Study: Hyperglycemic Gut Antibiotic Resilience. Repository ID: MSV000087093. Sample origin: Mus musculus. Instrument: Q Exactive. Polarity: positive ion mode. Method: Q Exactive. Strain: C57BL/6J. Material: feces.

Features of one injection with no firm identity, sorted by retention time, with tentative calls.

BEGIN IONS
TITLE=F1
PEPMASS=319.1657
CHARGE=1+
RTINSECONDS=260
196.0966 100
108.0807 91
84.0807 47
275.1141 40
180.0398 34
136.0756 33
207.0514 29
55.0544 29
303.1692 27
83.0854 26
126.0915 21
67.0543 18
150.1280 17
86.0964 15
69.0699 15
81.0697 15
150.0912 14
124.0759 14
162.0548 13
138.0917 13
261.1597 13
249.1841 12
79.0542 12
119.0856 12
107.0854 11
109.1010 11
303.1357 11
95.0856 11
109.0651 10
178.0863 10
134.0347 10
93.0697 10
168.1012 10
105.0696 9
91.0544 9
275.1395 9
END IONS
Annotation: C17H23N2O4+; most likely C17H22N2O4 as [M+H]+. No structure assigned. A better scan would help confirm this.
Fragment ions: m/z 55.0544 C4H7+ | m/z 67.0543 C5H7+ | m/z 69.0699 C5H9+ | m/z 79.0542 C6H7+ | m/z 81.0697 C6H9+ | m/z 83.0854 C6H11+ | m/z 84.0807 C5H10N+ | m/z 86.0964 C5H12N+ | m/z 91.0544 C7H7+ | m/z 93.0697 C7H9+ | m/z 95.0856 C7H11+ | m/z 105.0696 C8H9+ | m/z 107.0854 C8H11+ | m/z 108.0807 C7H10N+ | m/z 109.0651 C7H9O+ | m/z 109.1010 C8H13+ | m/z 119.0856 C9H11+ | m/z 124.0759 C7H10NO+ | m/z 126.0915 C7H12NO+ | m/z 136.0756 C8H10NO+ | m/z 138.0917 C8H12NO+ | m/z 150.0912 C9H12NO+ | m/z 150.1280 C10H16N+ | m/z 162.0548 C9H8NO2+ | m/z 168.1012 C9H14NO2+ | m/z 178.0863 C10H12NO2+ | m/z 196.0966 C10H14NO3+ | m/z 261.1597 C15H21N2O2+ (C2H2O2 lost) | m/z 275.1141 C15H17NO4+• | m/z 275.1395 C15H19N2O3+ (C2H4O lost)
Chance of each structure for C17H22N2O4 [M+H]+: CCc1c(Cc2[nH]c(C(=O)O)c(C)c2CC)[nH]c(C(=O)O)c1C (0.16) | not listed (0.84)

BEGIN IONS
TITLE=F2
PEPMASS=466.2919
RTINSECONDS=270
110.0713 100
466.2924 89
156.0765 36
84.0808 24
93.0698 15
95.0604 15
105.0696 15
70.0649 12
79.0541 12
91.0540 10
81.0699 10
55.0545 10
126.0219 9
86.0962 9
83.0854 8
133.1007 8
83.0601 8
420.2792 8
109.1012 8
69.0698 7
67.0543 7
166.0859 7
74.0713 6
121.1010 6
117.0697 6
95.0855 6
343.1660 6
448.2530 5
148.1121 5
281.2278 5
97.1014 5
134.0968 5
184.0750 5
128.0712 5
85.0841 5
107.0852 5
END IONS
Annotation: Low-mass fragments fit 156.0765 C6H10N3O2+, 148.1121 C10H14N+, 134.0968 C9H12N+, 133.1007 C10H13+, 121.1010 C9H13+, 117.0697 C9H9+, 110.0713 C5H8N3+, 109.1012 C8H13+, 105.0696 C8H9+, 97.1014 C7H13+, 95.0855 C7H11+, 95.0604 C5H7N2+, 93.0698 C7H9+, 91.0540 C7H7+, 86.0962 C5H12N+, 84.0808 C5H10N+, 83.0854 C6H11+, 83.0601 C4H7N2+, 81.0699 C6H9+, 79.0541 C6H7+, 74.0713 C2H8N3+, 70.0649 C4H8N+, 69.0698 C5H9+, 67.0543 C5H7+, 55.0545 C4H7+. Formula candidates: C24H40N3O6+, score 0.30. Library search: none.

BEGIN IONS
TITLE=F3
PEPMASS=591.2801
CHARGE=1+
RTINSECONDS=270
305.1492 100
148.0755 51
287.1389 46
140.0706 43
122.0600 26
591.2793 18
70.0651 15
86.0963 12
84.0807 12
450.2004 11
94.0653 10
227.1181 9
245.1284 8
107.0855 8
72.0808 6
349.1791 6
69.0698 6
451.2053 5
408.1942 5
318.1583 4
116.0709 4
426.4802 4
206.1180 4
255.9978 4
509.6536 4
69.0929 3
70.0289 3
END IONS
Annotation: Ion formula probably C32H39N4O7+.
Fragment ions: m/z 69.0698 C5H9+ | m/z 70.0651 C4H8N+ | m/z 72.0808 C4H10N+ | m/z 84.0807 C5H10N+ | m/z 86.0963 C5H12N+ | m/z 94.0653 C6H8N+ | m/z 107.0855 C8H11+ | m/z 116.0709 C5H10NO2+ | m/z 122.0600 C7H8NO+ | m/z 140.0706 C7H10NO2+ | m/z 148.0755 C9H10NO+ | m/z 227.1181 C14H15N2O+ | m/z 245.1284 C14H17N2O2+ | m/z 287.1389 C16H19N2O3+ | m/z 305.1492 C16H21N2O4+ | m/z 349.1791 C23H25O3+ | m/z 450.2004 C25H28N3O5+ | m/z 591.2793 C32H39N4O7+ (precursor)

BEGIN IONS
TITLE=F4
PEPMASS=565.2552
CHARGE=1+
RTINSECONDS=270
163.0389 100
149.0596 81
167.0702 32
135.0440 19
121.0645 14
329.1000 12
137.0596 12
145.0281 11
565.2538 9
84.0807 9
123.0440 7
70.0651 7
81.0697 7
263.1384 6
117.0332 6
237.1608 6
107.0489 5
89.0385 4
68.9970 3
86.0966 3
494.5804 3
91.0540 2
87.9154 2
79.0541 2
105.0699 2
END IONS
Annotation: Low-mass fragments fit 123.0440 C7H7O2+, 121.0645 C8H9O+, 107.0489 C7H7O+, 84.0807 C5H10N+, 81.0697 C6H9+, 70.0651 C4H8N+. Formula candidates: C31H37N2O8+, score 0.13. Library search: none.

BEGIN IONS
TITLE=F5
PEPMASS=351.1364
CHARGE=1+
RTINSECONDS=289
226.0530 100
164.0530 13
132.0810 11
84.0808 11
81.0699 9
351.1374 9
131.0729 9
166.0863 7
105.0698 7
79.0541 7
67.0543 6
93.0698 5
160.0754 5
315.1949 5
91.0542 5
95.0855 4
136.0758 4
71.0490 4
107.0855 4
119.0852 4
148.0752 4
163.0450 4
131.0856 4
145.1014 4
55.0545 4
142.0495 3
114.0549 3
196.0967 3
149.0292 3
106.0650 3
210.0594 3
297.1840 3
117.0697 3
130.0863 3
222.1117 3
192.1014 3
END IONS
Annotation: Low-mass fragments fit 132.0810 C9H10N+, 105.0698 C8H9+, 93.0698 C7H9+, 84.0808 C5H10N+, 81.0699 C6H9+, 79.0541 C6H7+, 67.0543 C5H7+. Formula candidates: C17H23N2O4S+, score 0.14. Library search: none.

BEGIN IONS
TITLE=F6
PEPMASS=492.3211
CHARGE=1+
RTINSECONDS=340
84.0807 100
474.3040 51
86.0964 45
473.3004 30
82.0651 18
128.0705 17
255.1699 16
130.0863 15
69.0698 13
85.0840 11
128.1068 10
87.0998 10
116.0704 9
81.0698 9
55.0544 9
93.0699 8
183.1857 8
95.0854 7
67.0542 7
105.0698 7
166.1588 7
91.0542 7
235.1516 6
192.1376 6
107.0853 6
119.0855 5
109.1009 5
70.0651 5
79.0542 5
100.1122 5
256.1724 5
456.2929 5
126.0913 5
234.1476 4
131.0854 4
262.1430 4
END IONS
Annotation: Low-mass fragments fit 166.1588 C11H20N+, 130.0863 C6H12NO2+, 128.1068 C7H14NO+, 128.0705 C6H10NO2+, 119.0855 C9H11+, 116.0704 C5H10NO2+, 109.1009 C8H13+, 107.0853 C8H11+, 105.0698 C8H9+, 95.0854 C7H11+, 93.0699 C7H9+, 91.0542 C7H7+, 86.0964 C5H12N+, 84.0807 C5H10N+, 82.0651 C5H8N+, 81.0698 C6H9+, 79.0542 C6H7+, 70.0651 C4H8N+, 69.0698 C5H9+, 67.0542 C5H7+, 55.0544 C4H7+. Formula: undetermined. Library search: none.

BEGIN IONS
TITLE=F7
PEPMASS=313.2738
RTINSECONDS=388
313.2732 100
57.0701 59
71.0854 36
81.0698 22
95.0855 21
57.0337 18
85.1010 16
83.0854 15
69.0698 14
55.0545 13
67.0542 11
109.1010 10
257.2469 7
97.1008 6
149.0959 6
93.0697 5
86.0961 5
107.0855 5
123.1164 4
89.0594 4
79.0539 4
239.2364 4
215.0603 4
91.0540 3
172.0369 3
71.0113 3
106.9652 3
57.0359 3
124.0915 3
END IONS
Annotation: Probably MG 16:0, C19H38O4, as [M+H-H2O]+.
Fragment ions: m/z 55.0545 C4H7+ | m/z 57.0337 C3H5O+ | m/z 57.0701 C4H9+ | m/z 67.0542 C5H7+ | m/z 69.0698 C5H9+ | m/z 71.0854 C5H11+ | m/z 79.0539 C6H7+ | m/z 81.0698 C6H9+ | m/z 83.0854 C6H11+ | m/z 85.1010 C6H13+ | m/z 91.0540 C7H7+ | m/z 93.0697 C7H9+ | m/z 95.0855 C7H11+ | m/z 97.1008 C7H13+ | m/z 107.0855 C8H11+ | m/z 109.1010 C8H13+ | m/z 123.1164 C9H15+ | m/z 149.0959 C10H13O+ | m/z 239.2364 C16H31O+ (C3H6O2 lost) | m/z 257.2469 C16H33O2+ (C3H4O lost) | m/z 313.2732 C19H37O3+ (precursor)

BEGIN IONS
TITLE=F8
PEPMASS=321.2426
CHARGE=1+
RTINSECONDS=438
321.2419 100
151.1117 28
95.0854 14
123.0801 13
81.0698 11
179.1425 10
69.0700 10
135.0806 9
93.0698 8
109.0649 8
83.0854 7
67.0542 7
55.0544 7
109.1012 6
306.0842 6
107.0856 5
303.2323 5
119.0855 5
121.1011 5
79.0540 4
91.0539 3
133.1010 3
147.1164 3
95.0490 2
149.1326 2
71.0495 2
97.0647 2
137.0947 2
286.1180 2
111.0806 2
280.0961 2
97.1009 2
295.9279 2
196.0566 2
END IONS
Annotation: Ion formula probably C20H33O3+. A better scan would help confirm this.
Fragment ions: m/z 55.0544 C4H7+ | m/z 67.0542 C5H7+ | m/z 69.0700 C5H9+ | m/z 71.0495 C4H7O+ | m/z 79.0540 C6H7+ | m/z 81.0698 C6H9+ | m/z 83.0854 C6H11+ | m/z 91.0539 C7H7+ | m/z 93.0698 C7H9+ | m/z 95.0490 C6H7O+ | m/z 95.0854 C7H11+ | m/z 97.0647 C6H9O+ | m/z 97.1009 C7H13+ | m/z 107.0856 C8H11+ | m/z 109.0649 C7H9O+ | m/z 109.1012 C8H13+ | m/z 111.0806 C7H11O+ | m/z 119.0855 C9H11+ | m/z 121.1011 C9H13+ | m/z 123.0801 C8H11O+ | m/z 133.1010 C10H13+ | m/z 135.0806 C9H11O+ | m/z 147.1164 C11H15+ | m/z 149.1326 C11H17+ | m/z 151.1117 C10H15O+ | m/z 179.1425 C12H19O+ | m/z 303.2323 C20H31O2+ (H2O lost) | m/z 321.2419 C20H33O3+ (precursor)

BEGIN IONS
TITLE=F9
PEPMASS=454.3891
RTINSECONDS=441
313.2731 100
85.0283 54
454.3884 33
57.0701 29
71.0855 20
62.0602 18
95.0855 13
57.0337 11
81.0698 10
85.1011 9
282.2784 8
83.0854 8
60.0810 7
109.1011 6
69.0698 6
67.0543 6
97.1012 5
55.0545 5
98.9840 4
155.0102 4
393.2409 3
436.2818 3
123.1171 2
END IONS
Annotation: Formula candidates: C27H52NO4+, score 0.89. If C27H52NO4+: main product ions: 313.2731 C19H37O3+, 282.2784 C18H36NO+, 109.1011 C8H13+, 97.1012 C7H13+, 95.0855 C7H11+, 85.1011 C6H13+, 85.0283 C4H5O2+, 83.0854 C6H11+, 81.0698 C6H9+, 71.0855 C5H11+, 69.0698 C5H9+, 67.0543 C5H7+, 62.0602 C2H8NO+, 60.0810 C3H10N+, 57.0701 C4H9+, 57.0337 C3H5O+, 55.0545 C4H7+. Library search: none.

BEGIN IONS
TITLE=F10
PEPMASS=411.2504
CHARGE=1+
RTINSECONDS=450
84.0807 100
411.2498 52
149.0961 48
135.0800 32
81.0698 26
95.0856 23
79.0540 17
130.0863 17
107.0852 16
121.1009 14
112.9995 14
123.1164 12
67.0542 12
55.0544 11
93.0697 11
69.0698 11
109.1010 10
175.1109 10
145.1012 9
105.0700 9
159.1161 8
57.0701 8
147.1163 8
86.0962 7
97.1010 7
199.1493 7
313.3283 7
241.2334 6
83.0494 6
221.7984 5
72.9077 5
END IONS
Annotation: Low-mass fragments fit 159.1161 C12H15+, 149.0961 C10H13O+, 147.1163 C11H15+, 145.1012 C11H13+, 130.0863 C6H12NO2+, 123.1164 C9H15+, 121.1009 C9H13+, 109.1010 C8H13+, 107.0852 C8H11+, 105.0700 C8H9+, 97.1010 C7H13+, 95.0856 C7H11+, 93.0697 C7H9+, 86.0962 C5H12N+, 84.0807 C5H10N+, 83.0494 C5H7O+, 81.0698 C6H9+, 79.0540 C6H7+, 69.0698 C5H9+, 67.0542 C5H7+, 57.0701 C4H9+, 55.0544 C4H7+. Formula candidates: C21H35N2O6+, score 0.13. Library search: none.

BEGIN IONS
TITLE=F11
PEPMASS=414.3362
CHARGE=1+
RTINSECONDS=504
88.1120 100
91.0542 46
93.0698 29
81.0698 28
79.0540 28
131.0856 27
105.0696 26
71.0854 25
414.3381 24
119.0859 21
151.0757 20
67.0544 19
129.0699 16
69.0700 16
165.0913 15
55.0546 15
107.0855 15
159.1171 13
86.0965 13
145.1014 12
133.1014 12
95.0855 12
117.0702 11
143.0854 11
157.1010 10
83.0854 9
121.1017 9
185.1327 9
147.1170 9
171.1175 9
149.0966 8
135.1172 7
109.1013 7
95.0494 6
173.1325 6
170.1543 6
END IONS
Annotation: C27H44NO2+; most likely C27H43NO2 as [M+H]+. No structure assigned.
Fragment ions: m/z 55.0546 C4H7+ | m/z 67.0544 C5H7+ | m/z 69.0700 C5H9+ | m/z 71.0854 C5H11+ | m/z 79.0540 C6H7+ | m/z 81.0698 C6H9+ | m/z 83.0854 C6H11+ | m/z 86.0965 C5H12N+ | m/z 88.1120 C5H14N+ | m/z 91.0542 C7H7+ | m/z 93.0698 C7H9+ | m/z 95.0494 C6H7O+ | m/z 95.0855 C7H11+ | m/z 105.0696 C8H9+ | m/z 107.0855 C8H11+ | m/z 109.1013 C8H13+ | m/z 117.0702 C9H9+ | m/z 119.0859 C9H11+ | m/z 121.1017 C9H13+ | m/z 129.0699 C10H9+ | m/z 131.0856 C10H11+ | m/z 133.1014 C10H13+ | m/z 135.1172 C10H15+ | m/z 143.0854 C11H11+ | m/z 145.1014 C11H13+ | m/z 147.1170 C11H15+ | m/z 149.0966 C10H13O+ | m/z 151.0757 C9H11O2+ | m/z 157.1010 C12H13+ | m/z 159.1171 C12H15+ | m/z 165.0913 C10H13O2+ | m/z 170.1543 C10H20NO+ | m/z 171.1175 C13H15+ | m/z 173.1325 C13H17+ | m/z 185.1327 C14H17+ | m/z 414.3381 C27H44NO2+ (precursor)

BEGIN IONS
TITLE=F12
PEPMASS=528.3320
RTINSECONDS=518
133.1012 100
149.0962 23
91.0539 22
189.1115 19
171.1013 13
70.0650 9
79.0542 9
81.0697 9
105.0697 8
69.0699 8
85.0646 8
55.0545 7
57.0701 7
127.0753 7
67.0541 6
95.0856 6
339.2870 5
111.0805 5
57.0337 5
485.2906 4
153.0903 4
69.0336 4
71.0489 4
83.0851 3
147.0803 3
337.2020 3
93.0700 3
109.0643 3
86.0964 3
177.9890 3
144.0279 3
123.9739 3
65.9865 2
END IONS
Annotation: Ion formula probably C31H46NO6+.
Fragment ions: m/z 55.0545 C4H7+ | m/z 57.0337 C3H5O+ | m/z 57.0701 C4H9+ | m/z 67.0541 C5H7+ | m/z 69.0699 C5H9+ | m/z 79.0542 C6H7+ | m/z 81.0697 C6H9+ | m/z 85.0646 C5H9O+ | m/z 91.0539 C7H7+ | m/z 95.0856 C7H11+ | m/z 105.0697 C8H9+ | m/z 111.0805 C7H11O+ | m/z 127.0753 C7H11O2+ | m/z 133.1012 C10H13+ | m/z 149.0962 C10H13O+ | m/z 171.1013 C9H15O3+ | m/z 189.1115 C9H17O4+
